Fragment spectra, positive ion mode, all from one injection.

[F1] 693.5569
strong (>30%): 552.535 [C35H70NO3+] 553.536
medium (5-30%): 163.112 [C11H15O+] 165.064 246.167 250.153 267.072 [C8H16N2O6P+] 268.254 279.160 [C16H23O4+] 284.300 308.286 309.298 326.308 391.256 427.100 427.220 440.006 454.871 492.234 505.051 534.548 536.523 551.529 552.894 553.453 555.539 572.290 622.036 630.718 675.414 677.394
weak (<5%): 310.211 405.178 511.217 552.246 553.323
ID: Likely the lipid PE-Cer 35:0;O3 (C37H77N2O7P, [M+H]+). This scan alone may not settle the call. Retention time: 6.0 min.

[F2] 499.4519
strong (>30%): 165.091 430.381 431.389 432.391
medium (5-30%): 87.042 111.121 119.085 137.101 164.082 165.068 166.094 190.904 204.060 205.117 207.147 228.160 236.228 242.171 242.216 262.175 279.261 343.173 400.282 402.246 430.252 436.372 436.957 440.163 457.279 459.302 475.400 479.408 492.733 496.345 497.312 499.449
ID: Formula candidates: C34H59O2+ 0.28. Losses from the precursor: C5H8 to 431.389. By mass alone: 119.085 C9H11+. Retention time: 9.0 min.

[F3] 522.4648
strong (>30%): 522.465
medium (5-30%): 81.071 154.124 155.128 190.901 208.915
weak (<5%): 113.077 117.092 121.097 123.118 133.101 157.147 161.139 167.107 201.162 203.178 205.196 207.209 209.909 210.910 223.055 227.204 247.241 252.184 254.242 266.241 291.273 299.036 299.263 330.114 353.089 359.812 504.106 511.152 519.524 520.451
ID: By mass alone: 161.139 C6H17N4O+, 133.101 C10H13+. Retention time: 9.2 min.

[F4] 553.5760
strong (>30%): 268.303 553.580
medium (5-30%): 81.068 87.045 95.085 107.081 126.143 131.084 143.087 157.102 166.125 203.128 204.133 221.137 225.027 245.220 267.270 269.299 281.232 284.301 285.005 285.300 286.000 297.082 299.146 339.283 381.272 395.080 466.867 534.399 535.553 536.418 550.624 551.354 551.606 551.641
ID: By mass alone: 107.081 C3H11N2O2+, 95.085 C7H11+, 87.045 C4H7O2+. Retention time: 9.8 min.

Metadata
Acquired on: maXis
Study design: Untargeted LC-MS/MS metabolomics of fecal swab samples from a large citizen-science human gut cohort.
This injection: run type: blank
Title: AmericanGut3K dataset
Keywords: Fecal
